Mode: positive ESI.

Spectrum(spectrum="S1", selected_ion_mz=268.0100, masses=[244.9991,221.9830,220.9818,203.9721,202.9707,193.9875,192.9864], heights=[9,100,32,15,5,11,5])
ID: Likely inorganic or metal-containing ion. RT = 33 s

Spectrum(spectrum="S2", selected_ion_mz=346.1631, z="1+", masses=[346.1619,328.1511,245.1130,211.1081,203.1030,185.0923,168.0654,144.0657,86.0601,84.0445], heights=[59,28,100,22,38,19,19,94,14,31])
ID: Ion formula probably C14H24N3O7+. RT = 41 s.
Peak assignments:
- 84.0445 C4H6NO+
- 86.0601 C4H8NO+
- 144.0657 C6H10NO3+
- 168.0654 C8H10NO3+
- 185.0923 C8H13N2O3+
- 203.1030 C8H15N2O4+
- 211.1081 C10H15N2O3+
- 245.1130 C10H17N2O5+
- 328.1511 C14H22N3O6+
- 346.1619 C14H24N3O7+ (precursor)

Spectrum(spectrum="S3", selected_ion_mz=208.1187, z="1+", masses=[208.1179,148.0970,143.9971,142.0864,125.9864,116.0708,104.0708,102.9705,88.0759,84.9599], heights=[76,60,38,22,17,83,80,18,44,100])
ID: C8H18NO5+; most likely C8H17NO5 as [M+H]+. No structure assigned. Class: Carboxylic acids and derivatives. RT = 42 s.
Peak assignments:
- 88.0759 C4H10NO+
- 104.0708 C4H10NO2+
- 116.0708 C5H10NO2+
- 142.0864 C7H12NO2+
- 148.0970 C6H14NO3+
- 208.1179 C8H18NO5+ (precursor)

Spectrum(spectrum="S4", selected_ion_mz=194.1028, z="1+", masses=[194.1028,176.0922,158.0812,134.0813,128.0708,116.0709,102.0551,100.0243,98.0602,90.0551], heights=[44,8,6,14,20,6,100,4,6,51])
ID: Tentatively CC(NCC(O)C(O)CO)C(=O)O (C7H15NO5, [M+H]+). Class: Carboxylic acids and derivatives. RT = 42 s.
Peak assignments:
- 90.0551 C3H8NO2+
- 98.0602 C5H8NO+
- 102.0551 C4H8NO2+
- 116.0709 C5H10NO2+
- 128.0708 C6H10NO2+
- 134.0813 C5H12NO3+
- 158.0812 C7H12NO3+
- 176.0922 C7H14NO4+
- 194.1028 C7H16NO5+ (precursor)
Ranked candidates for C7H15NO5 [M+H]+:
- CC(NCC(O)C(O)CO)C(=O)O, p=51%
- not listed, p=49%

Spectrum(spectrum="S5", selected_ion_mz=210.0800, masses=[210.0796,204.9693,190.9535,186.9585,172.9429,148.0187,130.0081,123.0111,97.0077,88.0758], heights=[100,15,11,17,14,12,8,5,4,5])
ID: The ion is C7H16NO4S+. RT = 44 s

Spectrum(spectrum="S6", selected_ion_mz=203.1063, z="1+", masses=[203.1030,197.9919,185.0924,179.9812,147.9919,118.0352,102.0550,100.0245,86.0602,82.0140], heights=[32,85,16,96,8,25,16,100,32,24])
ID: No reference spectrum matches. No formula scored well. RT = 44 s

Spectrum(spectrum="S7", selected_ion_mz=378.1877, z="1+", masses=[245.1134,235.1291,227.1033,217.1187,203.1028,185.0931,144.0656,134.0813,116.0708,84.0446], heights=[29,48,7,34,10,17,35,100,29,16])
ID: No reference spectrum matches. Formula candidates: C15H28N3O8+ (100% of fragment height). Top candidate: [M+H]+ of C15H27N3O8. Assuming C15H28N3O8+: fragments: 245.1134 C10H17N2O5+, 235.1291 C9H19N2O5+, 227.1033 C10H15N2O4+, 217.1187 C9H17N2O4+, 203.1028 C8H15N2O4+, 185.0931 C8H13N2O3+, 144.0656 C6H10NO3+, 134.0813 C5H12NO3+, 116.0708 C5H10NO2+, 84.0446 C4H6NO+. RT = 55 s

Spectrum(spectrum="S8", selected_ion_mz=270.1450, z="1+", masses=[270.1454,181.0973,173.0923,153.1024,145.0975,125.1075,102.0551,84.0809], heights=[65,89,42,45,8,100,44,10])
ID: C12H20N3O4+; most likely C12H19N3O4 as [M+H]+. No structure assigned. RT = 57 s.
Peak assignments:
- 84.0809 C5H10N+
- 102.0551 C4H8NO2+
- 125.1075 C7H13N2+
- 145.0975 C6H13N2O2+
- 153.1024 C8H13N2O+
- 173.0923 C7H13N2O3+
- 181.0973 C9H13N2O2+
- 270.1454 C12H20N3O4+ (precursor)

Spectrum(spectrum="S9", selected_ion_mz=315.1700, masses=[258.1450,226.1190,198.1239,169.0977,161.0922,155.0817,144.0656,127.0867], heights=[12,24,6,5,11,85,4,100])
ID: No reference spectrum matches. Formula candidates: C18H23N2O3+ (74% of fragment height). Top candidate: [M+H]+ of C18H22N2O3. Assuming C18H23N2O3+: assigned ions: 169.0977 C8H13N2O2+, 161.0922 C6H13N2O3+, 155.0817 C7H11N2O2+, 144.0656 C6H10NO3+, 127.0867 C6H11N2O+. RT = 58 s

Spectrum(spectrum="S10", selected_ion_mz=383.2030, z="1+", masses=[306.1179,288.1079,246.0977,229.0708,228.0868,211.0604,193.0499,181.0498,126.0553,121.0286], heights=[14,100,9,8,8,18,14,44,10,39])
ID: Ion formula probably C15H31N2O9+. Another ion of the same compound would help confirm this. RT = 59 s.
Peak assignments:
- 121.0286 C7H5O2+
- 126.0553 C6H8NO2+
- 181.0498 C9H9O4+
- 193.0499 C10H9O4+
- 288.1079 C12H18NO7+
- 306.1179 C12H20NO8+

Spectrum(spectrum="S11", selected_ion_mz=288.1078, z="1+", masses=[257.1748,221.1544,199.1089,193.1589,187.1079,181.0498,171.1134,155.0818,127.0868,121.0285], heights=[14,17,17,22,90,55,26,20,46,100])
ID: Ion formula probably C12H18NO7+. Much of the strong signal is not assigned to this ion. RT = 62 s

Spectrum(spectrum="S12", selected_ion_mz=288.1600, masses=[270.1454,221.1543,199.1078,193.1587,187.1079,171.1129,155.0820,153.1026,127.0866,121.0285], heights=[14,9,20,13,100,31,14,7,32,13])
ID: Ion formula probably C17H22NO3+. Much of the strong signal is not assigned to this ion. RT = 68 s

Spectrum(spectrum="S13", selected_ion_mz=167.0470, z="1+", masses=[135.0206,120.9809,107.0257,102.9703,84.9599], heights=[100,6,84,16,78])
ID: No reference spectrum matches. No formula scored well. Precursor loses CH4O to 135.0206, C2H4O2 to 107.0257. RT = 69 s

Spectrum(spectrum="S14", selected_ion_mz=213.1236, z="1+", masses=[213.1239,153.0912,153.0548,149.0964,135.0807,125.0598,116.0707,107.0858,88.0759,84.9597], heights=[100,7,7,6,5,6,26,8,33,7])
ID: C10H17N2O3+; most likely C10H16N2O3 as [M+H]+. No structure assigned. RT = 70 s.
Peak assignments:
- 88.0759 C4H10NO+
- 107.0858 C8H11+
- 116.0707 C5H10NO2+
- 125.0598 C7H9O2+
- 135.0807 C9H11O+
- 153.0548 C8H9O3+
- 153.0912 C9H13O2+
- 213.1239 C10H17N2O3+ (precursor)

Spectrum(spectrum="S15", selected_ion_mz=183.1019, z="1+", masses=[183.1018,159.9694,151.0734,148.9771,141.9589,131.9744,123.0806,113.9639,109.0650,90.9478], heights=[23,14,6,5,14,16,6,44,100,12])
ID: The ion is C10H15O3+. RT = 83 s

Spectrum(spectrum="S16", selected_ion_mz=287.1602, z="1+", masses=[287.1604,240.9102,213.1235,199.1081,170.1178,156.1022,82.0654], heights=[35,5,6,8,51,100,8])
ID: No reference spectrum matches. Formula candidates: C13H23N2O5+ (82% of fragment height). Top candidate: [M+H]+ of C13H22N2O5. Assuming C13H23N2O5+: fragment formulas: 213.1235 C10H17N2O3+, 199.1081 C9H15N2O3+, 170.1178 C9H16NO2+, 156.1022 C8H14NO2+, 82.0654 C5H8N+. RT = 134 s

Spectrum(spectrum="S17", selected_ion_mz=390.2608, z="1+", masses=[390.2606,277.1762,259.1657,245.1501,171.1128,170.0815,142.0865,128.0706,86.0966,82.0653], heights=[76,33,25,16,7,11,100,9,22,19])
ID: C18H36N3O6+; most likely C18H35N3O6 as [M+H]+. No structure assigned. RT = 149 s.
Peak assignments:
- 82.0653 C5H8N+
- 86.0966 C5H12N+
- 128.0706 C6H10NO2+
- 142.0865 C7H12NO2+
- 170.0815 C8H12NO3+
- 171.1128 C8H15N2O2+
- 245.1501 C11H21N2O4+
- 259.1657 C12H23N2O4+
- 277.1762 C12H25N2O5+
- 390.2606 C18H36N3O6+ (precursor)

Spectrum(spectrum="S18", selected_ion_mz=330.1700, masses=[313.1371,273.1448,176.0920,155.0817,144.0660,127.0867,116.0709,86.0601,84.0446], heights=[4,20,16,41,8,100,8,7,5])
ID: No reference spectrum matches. No formula scored well. Fragments with one fitting formula: 144.0660 C6H10NO3+, 116.0709 C5H10NO2+, 86.0601 C4H8NO+. RT = 152 s

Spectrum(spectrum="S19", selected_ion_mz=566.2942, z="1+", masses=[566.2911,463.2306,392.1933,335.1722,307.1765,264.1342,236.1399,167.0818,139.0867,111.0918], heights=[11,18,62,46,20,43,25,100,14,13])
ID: Ion formula probably C25H40N7O8+. RT = 163 s.
Peak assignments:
- 111.0918 C6H11N2+
- 139.0867 C7H11N2O+
- 167.0818 C8H11N2O2+
- 236.1399 C12H18N3O2+
- 264.1342 C13H18N3O3+
- 392.1933 C18H26N5O5+
- 463.2306 C21H31N6O6+
- 566.2911 C25H40N7O8+ (precursor)

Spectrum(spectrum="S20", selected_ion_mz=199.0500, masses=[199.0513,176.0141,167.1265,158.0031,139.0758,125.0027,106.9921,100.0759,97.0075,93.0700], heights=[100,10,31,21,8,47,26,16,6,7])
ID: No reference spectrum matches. No formula scored well. Fragments with one fitting formula: 93.0700 C7H9+. RT = 163 s

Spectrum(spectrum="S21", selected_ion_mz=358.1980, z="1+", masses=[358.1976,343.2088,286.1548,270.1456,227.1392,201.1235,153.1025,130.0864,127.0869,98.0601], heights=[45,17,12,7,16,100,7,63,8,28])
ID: Ion formula probably C16H28N3O6+. RT = 168 s.
Peak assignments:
- 98.0601 C5H8NO+
- 127.0869 C6H11N2O+
- 130.0864 C6H12NO2+
- 153.1025 C8H13N2O+
- 201.1235 C9H17N2O3+
- 227.1392 C11H19N2O3+
- 270.1456 C12H20N3O4+
- 286.1548 C16H20N3O2+
- 358.1976 C16H28N3O6+ (precursor)

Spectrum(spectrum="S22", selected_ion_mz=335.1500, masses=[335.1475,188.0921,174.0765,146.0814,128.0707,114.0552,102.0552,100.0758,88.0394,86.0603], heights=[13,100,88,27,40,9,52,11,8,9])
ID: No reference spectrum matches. No formula scored well. Fragments with one fitting formula: 146.0814 C6H12NO3+, 114.0552 C5H8NO2+, 102.0552 C4H8NO2+, 88.0394 C3H6NO2+, 86.0603 C4H8NO+. RT = 168 s

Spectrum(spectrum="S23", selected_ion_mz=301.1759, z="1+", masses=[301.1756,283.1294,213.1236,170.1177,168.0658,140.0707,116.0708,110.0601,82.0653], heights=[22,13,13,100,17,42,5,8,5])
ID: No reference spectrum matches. Formula candidates: C14H25N2O5+ (87% of fragment height). Top candidate: [M+H]+ of C14H24N2O5. Assuming C14H25N2O5+: fragment formulas: 213.1236 C10H17N2O3+, 170.1177 C9H16NO2+, 168.0658 C8H10NO3+, 140.0707 C7H10NO2+, 116.0708 C5H10NO2+, 110.0601 C6H8NO+, 82.0653 C5H8N+. RT = 177 s

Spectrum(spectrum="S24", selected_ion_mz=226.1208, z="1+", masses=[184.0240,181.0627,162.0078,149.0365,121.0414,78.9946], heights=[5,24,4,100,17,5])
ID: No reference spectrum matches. Formula candidates: C8H21NO4P+ (66% of fragment height). Precursor loses C2H7N to 181.0627. RT = 178 s

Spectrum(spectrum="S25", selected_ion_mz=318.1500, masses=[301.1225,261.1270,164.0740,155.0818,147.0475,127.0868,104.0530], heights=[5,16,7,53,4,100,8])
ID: Ion formula probably C13H24N3O4S+. RT = 181 s.
Peak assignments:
- 104.0530 C4H10NS+
- 127.0868 C6H11N2O+
- 147.0475 C6H11O2S+
- 155.0818 C7H11N2O2+
- 164.0740 C6H14NO2S+
- 261.1270 C11H21N2O3S+
- 301.1225 C13H21N2O4S+
Ranked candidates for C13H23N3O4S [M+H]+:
- COC(=O)C(CCSC)NC(=O)C1CCCN1C(=O)CN (in silico), p=11%
- not listed, p=89%

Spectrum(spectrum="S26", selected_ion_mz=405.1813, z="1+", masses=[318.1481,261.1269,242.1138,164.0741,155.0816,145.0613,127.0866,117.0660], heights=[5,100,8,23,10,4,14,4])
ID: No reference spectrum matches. Formula candidates: C16H29N4O6S+ (100% of fragment height). RT = 187 s

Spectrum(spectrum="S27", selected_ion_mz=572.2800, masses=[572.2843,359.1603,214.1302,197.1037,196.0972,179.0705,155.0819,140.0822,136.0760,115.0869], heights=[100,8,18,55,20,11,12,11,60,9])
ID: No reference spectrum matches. No formula scored well. Fragments with one fitting formula: 115.0869 C5H11N2O+. RT = 200 s

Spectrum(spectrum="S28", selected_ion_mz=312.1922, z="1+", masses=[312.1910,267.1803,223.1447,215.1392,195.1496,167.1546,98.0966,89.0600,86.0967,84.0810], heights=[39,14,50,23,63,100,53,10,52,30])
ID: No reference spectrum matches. Formula candidates: C15H26N3O4+ (92% of fragment height). Fragments with one fitting formula: 167.1546 C10H19N2+, 98.0966 C6H12N+, 89.0600 C4H9O2+, 86.0967 C5H12N+, 84.0810 C5H10N+. RT = 209 s

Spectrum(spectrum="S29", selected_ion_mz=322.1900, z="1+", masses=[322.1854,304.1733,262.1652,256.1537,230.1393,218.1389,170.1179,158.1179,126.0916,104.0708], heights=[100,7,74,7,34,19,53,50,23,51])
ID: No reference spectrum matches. No formula scored well. Fragments with one fitting formula: 104.0708 C4H10NO2+. RT = 209 s

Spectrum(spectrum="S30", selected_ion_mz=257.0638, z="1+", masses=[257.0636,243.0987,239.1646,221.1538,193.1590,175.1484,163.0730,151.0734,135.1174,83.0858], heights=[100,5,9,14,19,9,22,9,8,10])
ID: Ion formula probably C9H14NaO7+. Another ion of the same compound would help confirm this. RT = 218 s

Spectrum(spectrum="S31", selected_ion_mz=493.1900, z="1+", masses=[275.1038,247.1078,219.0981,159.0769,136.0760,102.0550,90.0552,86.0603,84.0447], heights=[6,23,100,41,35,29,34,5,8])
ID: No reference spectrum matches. No formula scored well. Fragments with one fitting formula: 102.0550 C4H8NO2+, 90.0552 C3H8NO2+, 86.0603 C4H8NO+, 84.0447 C4H6NO+. RT = 221 s

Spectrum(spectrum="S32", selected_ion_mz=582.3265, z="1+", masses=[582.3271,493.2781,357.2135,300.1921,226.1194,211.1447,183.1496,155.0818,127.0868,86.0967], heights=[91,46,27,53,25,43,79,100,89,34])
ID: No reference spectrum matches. No formula scored well. Fragments with one fitting formula: 86.0967 C5H12N+. RT = 223 s

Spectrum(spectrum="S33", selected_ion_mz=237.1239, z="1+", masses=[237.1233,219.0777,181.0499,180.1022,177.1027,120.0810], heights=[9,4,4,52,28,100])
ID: [M+H]+ of C12H16N2O3; probably methyl (2S)-2-[(2-aminoacetyl)amino]-3-phenylpropanoate, COC(=O)C(Cc1ccccc1)NC(=O)CN or a near isomer. Class: Carboxylic acids and derivatives. RT = 223 s.
Peak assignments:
- 120.0810 C8H10N+
- 177.1027 C10H13N2O+
- 180.1022 C10H14NO2+
- 237.1233 C12H17N2O3+ (precursor)
Ranked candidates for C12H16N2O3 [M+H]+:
- methyl (2S)-2-[(2-aminoacetyl)amino]-3-phenylpropanoate, COC(=O)C(Cc1ccccc1)NC(=O)CN, p=74%
- not listed, p=26%

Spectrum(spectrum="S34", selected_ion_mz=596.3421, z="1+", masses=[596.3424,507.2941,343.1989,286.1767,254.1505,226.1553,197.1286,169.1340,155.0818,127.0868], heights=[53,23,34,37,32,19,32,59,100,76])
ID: C27H46N7O8+; most likely C27H45N7O8 as [M+H]+. No structure assigned. Class: Polypeptides. RT = 226 s.
Peak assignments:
- 127.0868 C6H11N2O+
- 155.0818 C7H11N2O2+
- 169.1340 C9H17N2O+
- 197.1286 C10H17N2O2+
- 226.1553 C11H20N3O2+
- 254.1505 C12H20N3O3+
- 343.1989 C15H27N4O5+
- 507.2941 C24H39N6O6+
- 596.3424 C27H46N7O8+ (precursor)

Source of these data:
Source given for the study: environmental samples
MS platform: Q Exactive
Study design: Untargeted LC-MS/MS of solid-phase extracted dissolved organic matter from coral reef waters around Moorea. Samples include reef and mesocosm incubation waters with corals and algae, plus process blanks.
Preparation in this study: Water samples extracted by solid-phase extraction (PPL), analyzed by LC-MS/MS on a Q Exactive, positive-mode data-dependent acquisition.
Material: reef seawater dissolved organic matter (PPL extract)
Extract: solid-phase extraction (PPL)
Setting: coral reef, Moorea
Data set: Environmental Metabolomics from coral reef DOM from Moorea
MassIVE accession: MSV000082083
